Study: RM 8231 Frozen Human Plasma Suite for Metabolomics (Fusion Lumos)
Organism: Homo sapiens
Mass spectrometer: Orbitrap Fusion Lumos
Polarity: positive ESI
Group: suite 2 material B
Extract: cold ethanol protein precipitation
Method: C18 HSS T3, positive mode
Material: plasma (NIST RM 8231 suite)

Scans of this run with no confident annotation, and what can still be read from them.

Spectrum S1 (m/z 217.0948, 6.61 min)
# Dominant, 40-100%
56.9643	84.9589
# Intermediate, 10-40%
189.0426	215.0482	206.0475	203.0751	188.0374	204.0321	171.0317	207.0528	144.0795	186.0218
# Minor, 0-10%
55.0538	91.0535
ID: Fragments with one fitting formula: 144.0795 C10H10N+, 91.0535 C7H7+, 55.0538 C4H7+.

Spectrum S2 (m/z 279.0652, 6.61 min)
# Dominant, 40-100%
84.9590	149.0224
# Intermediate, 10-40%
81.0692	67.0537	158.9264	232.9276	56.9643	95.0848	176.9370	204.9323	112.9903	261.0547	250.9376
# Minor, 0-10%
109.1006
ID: Precursor loses H2O to 261.0547. Fragments with one fitting formula: 95.0848 C7H11+, 81.0692 C6H9+, 67.0537 C5H7+.

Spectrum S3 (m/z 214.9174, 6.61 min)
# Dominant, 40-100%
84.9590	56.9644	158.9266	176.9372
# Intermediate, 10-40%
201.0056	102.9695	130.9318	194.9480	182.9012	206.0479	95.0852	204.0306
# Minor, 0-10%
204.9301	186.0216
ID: Reads as inorganic or metal-containing ion.

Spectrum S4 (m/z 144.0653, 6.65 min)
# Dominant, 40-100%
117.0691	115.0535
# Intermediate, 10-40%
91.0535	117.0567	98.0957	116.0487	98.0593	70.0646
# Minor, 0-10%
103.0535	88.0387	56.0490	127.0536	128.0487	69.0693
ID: Composition C6H10NO3+; not identified further. This scan alone may not settle the call.

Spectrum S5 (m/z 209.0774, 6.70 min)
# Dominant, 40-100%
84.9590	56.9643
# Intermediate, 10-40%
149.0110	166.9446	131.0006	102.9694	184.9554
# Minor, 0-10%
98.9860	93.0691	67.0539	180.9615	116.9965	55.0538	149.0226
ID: Composition C9H14NaO4+; not identified further. This ion alone may not settle the call. Much of the strong signal is not assigned to this ion.

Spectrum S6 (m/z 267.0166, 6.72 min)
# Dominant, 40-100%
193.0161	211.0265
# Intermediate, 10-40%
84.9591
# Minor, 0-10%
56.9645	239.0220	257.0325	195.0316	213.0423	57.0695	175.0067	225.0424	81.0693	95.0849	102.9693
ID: Reads as metal adduct ion.

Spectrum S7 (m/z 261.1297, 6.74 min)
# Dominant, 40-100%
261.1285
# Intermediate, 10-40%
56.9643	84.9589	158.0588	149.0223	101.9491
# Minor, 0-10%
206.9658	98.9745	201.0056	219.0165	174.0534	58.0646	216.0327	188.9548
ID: Fragments with one fitting formula: 58.0646 C3H8N+.

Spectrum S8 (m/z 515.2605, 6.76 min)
# Dominant, 40-100%
269.1250 [C14H18N2NaO2+]	210.0514 [C11H9NNaO2+]	182.0566 [C10H9NNaO+]
# Minor, 0-10%
476.3748	253.8827
ID: Best ion formula, uncertain: C28H36N4NaO4+.

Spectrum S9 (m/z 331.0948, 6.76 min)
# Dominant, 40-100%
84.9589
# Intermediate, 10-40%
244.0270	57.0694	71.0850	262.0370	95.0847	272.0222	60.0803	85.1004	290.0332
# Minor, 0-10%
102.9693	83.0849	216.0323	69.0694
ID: Fragments with one fitting formula: 95.0847 C7H11+, 85.1004 C6H13+, 83.0849 C6H11+, 71.0850 C5H11+, 69.0694 C5H9+, 60.0803 C3H10N+, 57.0694 C4H9+.

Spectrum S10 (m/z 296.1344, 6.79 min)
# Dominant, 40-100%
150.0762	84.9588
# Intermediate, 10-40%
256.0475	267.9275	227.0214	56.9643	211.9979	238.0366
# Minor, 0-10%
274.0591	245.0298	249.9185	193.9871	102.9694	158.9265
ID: Precursor loses C6H10O4 to 150.0762. Fragments with one fitting formula: 150.0762 C6H8N5+.

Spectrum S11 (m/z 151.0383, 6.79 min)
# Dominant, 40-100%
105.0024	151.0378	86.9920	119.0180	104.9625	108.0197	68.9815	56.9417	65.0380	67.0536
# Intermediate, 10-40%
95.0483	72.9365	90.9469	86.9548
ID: Best ion formula, uncertain: C8H7O3+. Possibly formed in the source. Much of the strong signal is not assigned to this ion.

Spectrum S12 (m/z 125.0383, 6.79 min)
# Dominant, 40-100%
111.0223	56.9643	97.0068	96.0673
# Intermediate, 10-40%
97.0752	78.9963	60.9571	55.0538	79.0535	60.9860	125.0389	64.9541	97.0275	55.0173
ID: Precursor loses C2H4 to 97.0068, C2H6O to 78.9963.

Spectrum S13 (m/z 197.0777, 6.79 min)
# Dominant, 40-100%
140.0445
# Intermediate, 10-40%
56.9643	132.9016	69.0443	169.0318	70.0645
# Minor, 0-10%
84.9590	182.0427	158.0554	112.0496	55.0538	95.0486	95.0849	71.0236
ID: Fragments with one fitting formula: 140.0445 C5H6N3O2+, 112.0496 C4H6N3O+, 95.0849 C7H11+, 69.0443 C3H5N2+, 55.0538 C4H7+.

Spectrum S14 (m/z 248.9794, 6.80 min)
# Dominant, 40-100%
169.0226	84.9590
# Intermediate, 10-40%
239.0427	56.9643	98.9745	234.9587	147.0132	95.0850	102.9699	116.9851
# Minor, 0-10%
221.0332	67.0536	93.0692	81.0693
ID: Precursor loses SO3 to 169.0226. Fragments with one fitting formula: 169.0226 C6H5N2O4+.

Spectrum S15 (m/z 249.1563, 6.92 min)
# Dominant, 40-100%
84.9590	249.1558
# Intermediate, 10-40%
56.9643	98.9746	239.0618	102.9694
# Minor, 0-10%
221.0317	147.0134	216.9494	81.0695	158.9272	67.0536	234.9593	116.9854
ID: Fragments with one fitting formula: 81.0695 C6H9+, 67.0536 C5H7+.

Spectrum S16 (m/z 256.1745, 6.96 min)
# Dominant, 40-100%
89.0587 [C4H9O2+]	88.0747 [C4H10NO+]	57.0692 [C4H9+]
# Intermediate, 10-40%
133.0849 [C6H13O3+]	102.0904 [C5H12NO+]	84.9589	56.9641	71.0848 [C5H11+]	74.0595 [C3H8NO+]	55.0538 [C4H7+]	69.0692 [C5H9+]	85.1002 [C6H13+]	83.0845 [C6H11+]
# Minor, 0-10%
116.1058 [C6H14NO+]
ID: Best ion formula, uncertain: C10H26NO6+.
Structure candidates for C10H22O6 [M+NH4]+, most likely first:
  pentaethylene glycol, OCCOCCOCCOCCOCCO (0.30)
  other (0.70)

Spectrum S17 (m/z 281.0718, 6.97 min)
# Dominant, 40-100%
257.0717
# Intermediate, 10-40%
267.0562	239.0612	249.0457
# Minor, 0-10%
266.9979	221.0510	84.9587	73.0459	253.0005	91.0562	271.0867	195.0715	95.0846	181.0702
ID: Precursor loses CH4O to 249.0457, C2H2O to 239.0612.

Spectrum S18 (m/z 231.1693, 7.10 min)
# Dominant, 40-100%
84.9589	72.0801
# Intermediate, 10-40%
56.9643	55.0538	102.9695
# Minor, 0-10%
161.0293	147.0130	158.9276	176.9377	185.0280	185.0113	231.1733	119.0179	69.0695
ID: Composition C11H23N2O3+; not identified further. This scan alone may not settle the call. Much of the strong signal is not assigned to this ion.

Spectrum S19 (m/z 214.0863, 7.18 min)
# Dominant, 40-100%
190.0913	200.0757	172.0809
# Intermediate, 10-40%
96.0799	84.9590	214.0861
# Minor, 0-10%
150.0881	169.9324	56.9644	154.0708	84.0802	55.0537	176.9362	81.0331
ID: Unknown.

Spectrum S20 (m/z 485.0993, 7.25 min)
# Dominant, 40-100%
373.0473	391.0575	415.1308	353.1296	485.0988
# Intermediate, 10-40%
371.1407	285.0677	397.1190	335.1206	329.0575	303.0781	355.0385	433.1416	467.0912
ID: Likely iron adduct ion: FeC16H31NO10S+.

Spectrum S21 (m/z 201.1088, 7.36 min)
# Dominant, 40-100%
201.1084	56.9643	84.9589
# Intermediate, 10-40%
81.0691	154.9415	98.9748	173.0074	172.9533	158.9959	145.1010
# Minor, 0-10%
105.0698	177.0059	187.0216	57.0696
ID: Fragments with one fitting formula: 57.0696 C4H9+.

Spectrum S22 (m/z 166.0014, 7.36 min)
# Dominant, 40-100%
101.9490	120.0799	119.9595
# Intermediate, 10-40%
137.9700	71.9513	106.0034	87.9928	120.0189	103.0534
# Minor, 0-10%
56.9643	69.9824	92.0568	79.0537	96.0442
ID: Precursor loses C2H4 to 137.9700, C2H6O to 119.9595.

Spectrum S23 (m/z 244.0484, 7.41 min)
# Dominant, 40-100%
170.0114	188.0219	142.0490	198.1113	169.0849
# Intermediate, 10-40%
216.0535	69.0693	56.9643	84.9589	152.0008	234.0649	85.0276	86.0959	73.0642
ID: Precursor loses CO to 216.0535. Fragments with one fitting formula: 169.0849 C9H13O3+, 142.0490 C6H8NO3+, 86.0959 C5H12N+, 85.0276 C4H5O2+, 73.0642 C4H9O+, 69.0693 C5H9+.

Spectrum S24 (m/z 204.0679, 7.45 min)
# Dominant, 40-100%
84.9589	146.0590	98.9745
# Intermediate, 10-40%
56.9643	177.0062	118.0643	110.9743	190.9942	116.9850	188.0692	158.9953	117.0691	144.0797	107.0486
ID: Composition C8H14NO3S+; not identified further. This scan alone may not settle the call. Much of the strong signal is not assigned to this ion.

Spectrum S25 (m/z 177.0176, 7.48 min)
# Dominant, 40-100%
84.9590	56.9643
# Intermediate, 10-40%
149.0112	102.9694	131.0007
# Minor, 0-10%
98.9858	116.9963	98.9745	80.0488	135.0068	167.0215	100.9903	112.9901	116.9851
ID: Likely calcium adduct ion: CaC4H8N3ONa+.

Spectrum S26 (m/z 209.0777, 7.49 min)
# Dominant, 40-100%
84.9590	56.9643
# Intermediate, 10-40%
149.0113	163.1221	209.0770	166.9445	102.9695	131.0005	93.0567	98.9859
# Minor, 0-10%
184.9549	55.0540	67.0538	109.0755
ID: Composition C9H14NaO4+; not identified further. This ion alone may not settle the call. Much of the strong signal is not assigned to this ion.

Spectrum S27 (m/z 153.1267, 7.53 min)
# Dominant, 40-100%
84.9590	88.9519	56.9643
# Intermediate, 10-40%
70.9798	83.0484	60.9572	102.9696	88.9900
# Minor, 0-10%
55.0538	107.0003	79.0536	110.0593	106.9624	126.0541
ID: Ion C10H17O+, likely [M+H]+ of C10H16O; structure open. Much of the strong signal is not assigned to this ion.

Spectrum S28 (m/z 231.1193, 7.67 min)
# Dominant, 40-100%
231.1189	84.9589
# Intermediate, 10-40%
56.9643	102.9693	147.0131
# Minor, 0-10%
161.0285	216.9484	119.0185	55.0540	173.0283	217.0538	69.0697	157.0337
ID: Fragments with one fitting formula: 69.0697 C5H9+, 55.0540 C4H7+.

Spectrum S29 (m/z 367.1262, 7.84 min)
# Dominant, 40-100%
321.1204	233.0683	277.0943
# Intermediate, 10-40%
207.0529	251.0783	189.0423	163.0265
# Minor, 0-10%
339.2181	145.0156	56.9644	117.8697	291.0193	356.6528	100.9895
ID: Formula candidates: C12H23N4O7S+, score 0.08. Precursor loses CH2O2 to 321.1204.
